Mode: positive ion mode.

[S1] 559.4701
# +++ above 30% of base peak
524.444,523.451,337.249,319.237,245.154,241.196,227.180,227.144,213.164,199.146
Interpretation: Ion formula probably C36H63O4+. A better scan would help confirm this. (p = 0.87). RT 516 s.
Peaks:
  213.164: C16H21+
  227.144: C16H19O+
  227.180: C17H23+
  241.196: C18H25+
  245.154: C16H21O2+
  523.451: C36H59O2+ (loss of 2 H2O)

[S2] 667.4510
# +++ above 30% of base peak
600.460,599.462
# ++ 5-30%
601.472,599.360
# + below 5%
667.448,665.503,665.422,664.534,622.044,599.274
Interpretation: Ion formula probably C39H64NaO7+. Another ion of the same compound would help confirm this. (p = 0.71). RT 516 s.

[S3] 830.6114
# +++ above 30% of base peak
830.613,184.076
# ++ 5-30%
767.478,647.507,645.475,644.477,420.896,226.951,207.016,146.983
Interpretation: Unassigned. RT 545 s.

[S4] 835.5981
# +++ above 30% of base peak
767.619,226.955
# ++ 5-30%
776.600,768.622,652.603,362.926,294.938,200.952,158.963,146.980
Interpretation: Ion formula probably C48H85NO8P+. The selected precursor is its M+1 isotope peak. RT 583 s.

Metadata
Source given for the study: animalia
Acquired on: maXis
Preparation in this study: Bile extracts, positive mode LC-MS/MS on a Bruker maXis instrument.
Method: positive mode LC-MS/MS, maXis
Material: bile
Title: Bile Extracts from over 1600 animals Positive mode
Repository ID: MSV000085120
